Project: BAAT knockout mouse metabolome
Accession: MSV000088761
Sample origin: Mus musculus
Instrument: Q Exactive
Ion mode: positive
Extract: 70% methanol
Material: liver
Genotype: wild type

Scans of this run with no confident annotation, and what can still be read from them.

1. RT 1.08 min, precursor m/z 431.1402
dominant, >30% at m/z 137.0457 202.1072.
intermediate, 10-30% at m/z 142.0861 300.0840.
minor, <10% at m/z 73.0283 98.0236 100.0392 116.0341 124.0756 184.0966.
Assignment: Tentative formulas, best first: C16H23N4O10+ 0.63. The first would be C16H22N4O10 as [M+H]+. Under C16H23N4O10+: assigned ions: 202.1072 C9H16NO4+, 184.0966 C9H14NO3+, 142.0861 C7H12NO2+, 137.0457 C5H5N4O+, 124.0756 C7H10NO+, 116.0341 C4H6NO3+, 100.0392 C4H6NO2+, 98.0236 C4H4NO2+, 73.0283 C3H5O2+. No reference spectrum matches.

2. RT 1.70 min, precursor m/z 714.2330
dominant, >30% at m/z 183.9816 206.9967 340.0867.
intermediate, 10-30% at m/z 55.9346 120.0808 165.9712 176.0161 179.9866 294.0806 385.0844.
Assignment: By mass alone: 120.0808 C8H10N+. Formula: undetermined. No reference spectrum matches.

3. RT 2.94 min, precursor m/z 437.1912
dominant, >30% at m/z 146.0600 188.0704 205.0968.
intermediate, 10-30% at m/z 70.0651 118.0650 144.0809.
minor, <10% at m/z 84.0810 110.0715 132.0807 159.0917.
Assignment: Tentative formulas, best first: C21H29N2O8+ 0.56. Under C21H29N2O8+: main product ions: 205.0968 C11H13N2O2+, 188.0704 C11H10NO2+, 159.0917 C10H11N2+, 146.0600 C9H8NO+, 144.0809 C10H10N+, 132.0807 C9H10N+, 118.0650 C8H8N+, 84.0810 C5H10N+, 70.0651 C4H8N+. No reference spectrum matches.

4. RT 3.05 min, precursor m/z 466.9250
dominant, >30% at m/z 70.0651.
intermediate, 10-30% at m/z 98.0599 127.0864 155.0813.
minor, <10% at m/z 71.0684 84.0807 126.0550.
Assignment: By mass alone: 155.0813 C7H11N2O2+, 127.0864 C6H11N2O+, 126.0550 C6H8NO2+, 98.0599 C5H8NO+, 70.0651 C4H8N+. Formula: undetermined. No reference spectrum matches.

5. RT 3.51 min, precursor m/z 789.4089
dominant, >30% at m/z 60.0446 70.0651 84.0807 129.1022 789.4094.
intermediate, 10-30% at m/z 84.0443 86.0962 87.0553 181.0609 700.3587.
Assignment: By mass alone: 129.1022 C6H13N2O+, 87.0553 C3H7N2O+, 86.0962 C5H12N+, 84.0807 C5H10N+, 84.0443 C4H6NO+, 70.0651 C4H8N+, 60.0446 C2H6NO+. Formula: undetermined. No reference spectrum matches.

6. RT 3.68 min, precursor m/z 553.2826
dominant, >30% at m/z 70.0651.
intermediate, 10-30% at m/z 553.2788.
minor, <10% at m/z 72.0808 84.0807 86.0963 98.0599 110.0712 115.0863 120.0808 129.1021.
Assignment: By mass alone: 129.1021 C6H13N2O+, 120.0808 C8H10N+, 86.0963 C5H12N+, 84.0807 C5H10N+, 70.0651 C4H8N+. Formula: undetermined. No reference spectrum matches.

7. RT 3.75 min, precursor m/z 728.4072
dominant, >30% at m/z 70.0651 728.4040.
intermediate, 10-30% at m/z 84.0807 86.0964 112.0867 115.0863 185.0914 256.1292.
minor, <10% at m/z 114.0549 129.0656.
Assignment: By mass alone: 129.0656 C5H9N2O2+, 115.0863 C5H11N2O+, 114.0549 C5H8NO2+, 112.0867 C5H10N3+, 86.0964 C5H12N+, 84.0807 C5H10N+, 70.0651 C4H8N+. Formula: undetermined. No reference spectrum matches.

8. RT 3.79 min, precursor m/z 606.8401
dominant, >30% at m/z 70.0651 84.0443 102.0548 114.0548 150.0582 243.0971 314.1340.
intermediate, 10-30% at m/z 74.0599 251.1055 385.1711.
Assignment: By mass alone: 114.0548 C5H8NO2+, 102.0548 C4H8NO2+, 84.0443 C4H6NO+, 74.0599 C3H8NO+, 70.0651 C4H8N+. Formula: undetermined. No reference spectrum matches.

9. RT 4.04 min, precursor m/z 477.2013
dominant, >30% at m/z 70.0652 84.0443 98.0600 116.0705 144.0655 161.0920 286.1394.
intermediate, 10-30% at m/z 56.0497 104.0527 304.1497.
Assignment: By mass alone: 161.0920 C6H13N2O3+, 144.0655 C6H10NO3+, 116.0705 C5H10NO2+, 98.0600 C5H8NO+, 84.0443 C4H6NO+, 70.0652 C4H8N+, 56.0497 C3H6N+. Tentative formulas, best first: C19H33N4O8S+ 0.16. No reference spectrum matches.

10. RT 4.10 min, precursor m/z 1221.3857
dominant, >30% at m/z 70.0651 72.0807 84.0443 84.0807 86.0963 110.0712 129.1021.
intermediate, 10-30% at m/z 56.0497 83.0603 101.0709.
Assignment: By mass alone: 129.1021 C6H13N2O+, 110.0712 C5H8N3+, 101.0709 C4H9N2O+, 86.0963 C5H12N+, 84.0807 C5H10N+, 84.0443 C4H6NO+, 83.0603 C4H7N2+, 72.0807 C4H10N+, 70.0651 C4H8N+, 56.0497 C3H6N+. Formula: undetermined. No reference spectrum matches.

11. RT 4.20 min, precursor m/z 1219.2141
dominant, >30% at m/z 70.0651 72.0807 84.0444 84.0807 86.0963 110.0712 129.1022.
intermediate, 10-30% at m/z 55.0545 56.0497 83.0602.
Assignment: By mass alone: 129.1022 C6H13N2O+, 110.0712 C5H8N3+, 86.0963 C5H12N+, 84.0807 C5H10N+, 84.0444 C4H6NO+, 83.0602 C4H7N2+, 72.0807 C4H10N+, 70.0651 C4H8N+, 56.0497 C3H6N+, 55.0545 C4H7+. Formula: undetermined. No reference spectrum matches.

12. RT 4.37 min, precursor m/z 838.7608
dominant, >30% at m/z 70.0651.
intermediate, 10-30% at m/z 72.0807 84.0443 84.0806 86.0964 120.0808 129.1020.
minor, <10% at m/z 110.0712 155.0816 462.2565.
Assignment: By mass alone: 155.0816 C7H11N2O2+, 129.1020 C6H13N2O+, 120.0808 C8H10N+, 110.0712 C5H8N3+, 86.0964 C5H12N+, 84.0806 C5H10N+, 84.0443 C4H6NO+, 72.0807 C4H10N+, 70.0651 C4H8N+. Formula: undetermined. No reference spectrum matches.

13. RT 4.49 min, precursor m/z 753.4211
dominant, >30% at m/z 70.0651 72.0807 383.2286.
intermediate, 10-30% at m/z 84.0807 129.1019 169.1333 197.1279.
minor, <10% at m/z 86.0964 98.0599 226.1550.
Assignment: By mass alone: 169.1333 C9H17N2O+, 129.1019 C6H13N2O+, 98.0599 C5H8NO+, 86.0964 C5H12N+, 84.0807 C5H10N+, 72.0807 C4H10N+, 70.0651 C4H8N+. Formula: undetermined. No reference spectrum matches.

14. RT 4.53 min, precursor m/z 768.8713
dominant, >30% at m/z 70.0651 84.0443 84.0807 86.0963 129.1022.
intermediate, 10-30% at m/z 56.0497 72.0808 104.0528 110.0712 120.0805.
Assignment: By mass alone: 129.1022 C6H13N2O+, 120.0805 C8H10N+, 110.0712 C5H8N3+, 86.0963 C5H12N+, 84.0807 C5H10N+, 84.0443 C4H6NO+, 72.0808 C4H10N+, 70.0651 C4H8N+, 56.0497 C3H6N+. Formula: undetermined. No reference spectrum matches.

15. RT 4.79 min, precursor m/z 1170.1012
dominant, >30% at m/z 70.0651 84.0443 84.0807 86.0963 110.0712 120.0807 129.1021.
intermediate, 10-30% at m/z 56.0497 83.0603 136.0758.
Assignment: By mass alone: 136.0758 C8H10NO+, 129.1021 C6H13N2O+, 120.0807 C8H10N+, 110.0712 C5H8N3+, 86.0963 C5H12N+, 84.0807 C5H10N+, 84.0443 C4H6NO+, 83.0603 C4H7N2+, 70.0651 C4H8N+, 56.0497 C3H6N+. Formula: undetermined. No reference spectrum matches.

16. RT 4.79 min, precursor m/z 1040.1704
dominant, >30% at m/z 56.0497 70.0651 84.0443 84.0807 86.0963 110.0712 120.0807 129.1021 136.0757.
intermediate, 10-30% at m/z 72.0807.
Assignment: By mass alone: 136.0757 C8H10NO+, 129.1021 C6H13N2O+, 120.0807 C8H10N+, 110.0712 C5H8N3+, 86.0963 C5H12N+, 84.0807 C5H10N+, 84.0443 C4H6NO+, 72.0807 C4H10N+, 70.0651 C4H8N+, 56.0497 C3H6N+. Formula: undetermined. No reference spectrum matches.

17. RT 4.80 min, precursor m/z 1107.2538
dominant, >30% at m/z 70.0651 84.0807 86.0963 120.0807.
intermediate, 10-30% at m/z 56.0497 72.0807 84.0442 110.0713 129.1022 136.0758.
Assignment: By mass alone: 136.0758 C8H10NO+, 129.1022 C6H13N2O+, 120.0807 C8H10N+, 110.0713 C5H8N3+, 86.0963 C5H12N+, 84.0807 C5H10N+, 84.0442 C4H6NO+, 72.0807 C4H10N+, 70.0651 C4H8N+, 56.0497 C3H6N+. Formula: undetermined. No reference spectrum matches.

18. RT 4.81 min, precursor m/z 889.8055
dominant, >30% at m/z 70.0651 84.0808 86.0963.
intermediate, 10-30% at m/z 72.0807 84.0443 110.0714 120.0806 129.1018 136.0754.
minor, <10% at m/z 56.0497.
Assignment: By mass alone: 136.0754 C8H10NO+, 120.0806 C8H10N+, 86.0963 C5H12N+, 84.0808 C5H10N+, 84.0443 C4H6NO+, 72.0807 C4H10N+, 70.0651 C4H8N+, 56.0497 C3H6N+. Formula: undetermined. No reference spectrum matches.

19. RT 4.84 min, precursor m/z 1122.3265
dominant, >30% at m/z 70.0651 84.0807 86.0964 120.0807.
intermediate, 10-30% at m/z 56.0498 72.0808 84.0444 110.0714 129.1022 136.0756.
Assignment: By mass alone: 136.0756 C8H10NO+, 129.1022 C6H13N2O+, 120.0807 C8H10N+, 110.0714 C5H8N3+, 86.0964 C5H12N+, 84.0807 C5H10N+, 84.0444 C4H6NO+, 72.0808 C4H10N+, 70.0651 C4H8N+, 56.0498 C3H6N+. Formula: undetermined. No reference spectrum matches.

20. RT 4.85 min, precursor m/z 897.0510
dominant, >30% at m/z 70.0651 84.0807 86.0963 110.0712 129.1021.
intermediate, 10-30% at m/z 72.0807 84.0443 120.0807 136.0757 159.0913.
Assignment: By mass alone: 159.0913 C10H11N2+, 136.0757 C8H10NO+, 129.1021 C6H13N2O+, 120.0807 C8H10N+, 110.0712 C5H8N3+, 86.0963 C5H12N+, 84.0807 C5H10N+, 84.0443 C4H6NO+, 72.0807 C4H10N+, 70.0651 C4H8N+. Formula: undetermined. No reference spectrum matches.

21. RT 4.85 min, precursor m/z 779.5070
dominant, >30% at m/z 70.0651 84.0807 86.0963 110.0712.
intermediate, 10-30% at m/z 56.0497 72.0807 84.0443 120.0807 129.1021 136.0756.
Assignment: By mass alone: 136.0756 C8H10NO+, 129.1021 C6H13N2O+, 120.0807 C8H10N+, 110.0712 C5H8N3+, 86.0963 C5H12N+, 84.0807 C5H10N+, 84.0443 C4H6NO+, 72.0807 C4H10N+, 70.0651 C4H8N+, 56.0497 C3H6N+. Formula: undetermined. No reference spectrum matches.

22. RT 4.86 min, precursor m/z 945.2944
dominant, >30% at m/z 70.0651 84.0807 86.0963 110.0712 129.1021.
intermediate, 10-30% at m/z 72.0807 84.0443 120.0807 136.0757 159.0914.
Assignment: By mass alone: 159.0914 C10H11N2+, 136.0757 C8H10NO+, 129.1021 C6H13N2O+, 120.0807 C8H10N+, 110.0712 C5H8N3+, 86.0963 C5H12N+, 84.0807 C5H10N+, 84.0443 C4H6NO+, 72.0807 C4H10N+, 70.0651 C4H8N+. Formula: undetermined. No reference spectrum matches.

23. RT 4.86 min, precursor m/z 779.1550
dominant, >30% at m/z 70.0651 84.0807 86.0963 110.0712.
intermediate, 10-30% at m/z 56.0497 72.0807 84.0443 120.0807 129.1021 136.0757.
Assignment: By mass alone: 136.0757 C8H10NO+, 129.1021 C6H13N2O+, 120.0807 C8H10N+, 110.0712 C5H8N3+, 86.0963 C5H12N+, 84.0807 C5H10N+, 84.0443 C4H6NO+, 72.0807 C4H10N+, 70.0651 C4H8N+, 56.0497 C3H6N+. Formula: undetermined. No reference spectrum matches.

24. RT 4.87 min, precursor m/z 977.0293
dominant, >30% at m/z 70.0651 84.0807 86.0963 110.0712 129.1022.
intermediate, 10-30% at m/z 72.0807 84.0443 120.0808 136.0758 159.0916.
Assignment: By mass alone: 159.0916 C10H11N2+, 136.0758 C8H10NO+, 129.1022 C6H13N2O+, 120.0808 C8H10N+, 110.0712 C5H8N3+, 86.0963 C5H12N+, 84.0807 C5H10N+, 84.0443 C4H6NO+, 72.0807 C4H10N+, 70.0651 C4H8N+. Formula: undetermined. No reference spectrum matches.

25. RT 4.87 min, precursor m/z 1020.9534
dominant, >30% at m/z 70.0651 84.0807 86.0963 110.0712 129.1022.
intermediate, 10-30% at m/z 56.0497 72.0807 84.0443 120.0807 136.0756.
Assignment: By mass alone: 136.0756 C8H10NO+, 129.1022 C6H13N2O+, 120.0807 C8H10N+, 110.0712 C5H8N3+, 86.0963 C5H12N+, 84.0807 C5H10N+, 84.0443 C4H6NO+, 72.0807 C4H10N+, 70.0651 C4H8N+, 56.0497 C3H6N+. Formula: undetermined. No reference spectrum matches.

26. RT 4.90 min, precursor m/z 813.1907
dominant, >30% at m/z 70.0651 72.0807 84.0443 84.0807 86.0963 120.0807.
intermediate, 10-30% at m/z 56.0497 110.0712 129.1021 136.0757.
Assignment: By mass alone: 136.0757 C8H10NO+, 129.1021 C6H13N2O+, 120.0807 C8H10N+, 110.0712 C5H8N3+, 86.0963 C5H12N+, 84.0807 C5H10N+, 84.0443 C4H6NO+, 72.0807 C4H10N+, 70.0651 C4H8N+, 56.0497 C3H6N+. Formula: undetermined. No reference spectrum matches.

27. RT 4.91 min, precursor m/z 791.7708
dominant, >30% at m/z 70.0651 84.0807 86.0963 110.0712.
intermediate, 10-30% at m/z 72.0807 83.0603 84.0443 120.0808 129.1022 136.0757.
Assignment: By mass alone: 136.0757 C8H10NO+, 129.1022 C6H13N2O+, 120.0808 C8H10N+, 110.0712 C5H8N3+, 86.0963 C5H12N+, 84.0807 C5H10N+, 84.0443 C4H6NO+, 83.0603 C4H7N2+, 72.0807 C4H10N+, 70.0651 C4H8N+. Formula: undetermined. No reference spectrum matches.

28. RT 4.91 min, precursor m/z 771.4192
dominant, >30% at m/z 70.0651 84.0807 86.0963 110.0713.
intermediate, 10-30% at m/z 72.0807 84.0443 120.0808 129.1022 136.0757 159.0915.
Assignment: By mass alone: 159.0915 C10H11N2+, 136.0757 C8H10NO+, 129.1022 C6H13N2O+, 120.0808 C8H10N+, 110.0713 C5H8N3+, 86.0963 C5H12N+, 84.0807 C5H10N+, 84.0443 C4H6NO+, 72.0807 C4H10N+, 70.0651 C4H8N+. Formula: undetermined. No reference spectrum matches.

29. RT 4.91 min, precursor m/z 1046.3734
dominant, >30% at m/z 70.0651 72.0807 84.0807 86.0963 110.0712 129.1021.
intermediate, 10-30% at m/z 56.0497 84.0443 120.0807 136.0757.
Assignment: By mass alone: 136.0757 C8H10NO+, 129.1021 C6H13N2O+, 120.0807 C8H10N+, 110.0712 C5H8N3+, 86.0963 C5H12N+, 84.0807 C5H10N+, 84.0443 C4H6NO+, 72.0807 C4H10N+, 70.0651 C4H8N+, 56.0497 C3H6N+. Formula: undetermined. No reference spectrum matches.

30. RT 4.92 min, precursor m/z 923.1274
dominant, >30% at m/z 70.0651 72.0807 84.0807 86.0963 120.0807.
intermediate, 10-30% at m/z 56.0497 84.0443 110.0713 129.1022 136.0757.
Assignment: By mass alone: 136.0757 C8H10NO+, 129.1022 C6H13N2O+, 120.0807 C8H10N+, 110.0713 C5H8N3+, 86.0963 C5H12N+, 84.0807 C5H10N+, 84.0443 C4H6NO+, 72.0807 C4H10N+, 70.0651 C4H8N+, 56.0497 C3H6N+. Formula: undetermined. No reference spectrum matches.

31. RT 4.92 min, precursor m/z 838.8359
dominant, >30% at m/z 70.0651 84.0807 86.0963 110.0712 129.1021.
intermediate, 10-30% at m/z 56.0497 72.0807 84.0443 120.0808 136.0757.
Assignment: By mass alone: 136.0757 C8H10NO+, 129.1021 C6H13N2O+, 120.0808 C8H10N+, 110.0712 C5H8N3+, 86.0963 C5H12N+, 84.0807 C5H10N+, 84.0443 C4H6NO+, 72.0807 C4H10N+, 70.0651 C4H8N+, 56.0497 C3H6N+. Formula: undetermined. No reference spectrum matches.

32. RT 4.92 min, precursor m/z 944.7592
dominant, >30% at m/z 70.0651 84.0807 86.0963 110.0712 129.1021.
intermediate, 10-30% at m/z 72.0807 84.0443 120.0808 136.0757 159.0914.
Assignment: By mass alone: 159.0914 C10H11N2+, 136.0757 C8H10NO+, 129.1021 C6H13N2O+, 120.0808 C8H10N+, 110.0712 C5H8N3+, 86.0963 C5H12N+, 84.0807 C5H10N+, 84.0443 C4H6NO+, 72.0807 C4H10N+, 70.0651 C4H8N+. Formula: undetermined. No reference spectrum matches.

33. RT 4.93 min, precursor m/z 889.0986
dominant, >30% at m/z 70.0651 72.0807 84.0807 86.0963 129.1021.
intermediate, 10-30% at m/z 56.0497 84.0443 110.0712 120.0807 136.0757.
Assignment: By mass alone: 136.0757 C8H10NO+, 129.1021 C6H13N2O+, 120.0807 C8H10N+, 110.0712 C5H8N3+, 86.0963 C5H12N+, 84.0807 C5H10N+, 84.0443 C4H6NO+, 72.0807 C4H10N+, 70.0651 C4H8N+, 56.0497 C3H6N+. Formula: undetermined. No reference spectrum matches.

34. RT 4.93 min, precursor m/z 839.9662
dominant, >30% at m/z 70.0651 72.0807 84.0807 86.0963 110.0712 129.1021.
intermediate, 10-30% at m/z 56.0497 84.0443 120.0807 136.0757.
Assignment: By mass alone: 136.0757 C8H10NO+, 129.1021 C6H13N2O+, 120.0807 C8H10N+, 110.0712 C5H8N3+, 86.0963 C5H12N+, 84.0807 C5H10N+, 84.0443 C4H6NO+, 72.0807 C4H10N+, 70.0651 C4H8N+, 56.0497 C3H6N+. Formula: undetermined. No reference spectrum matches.
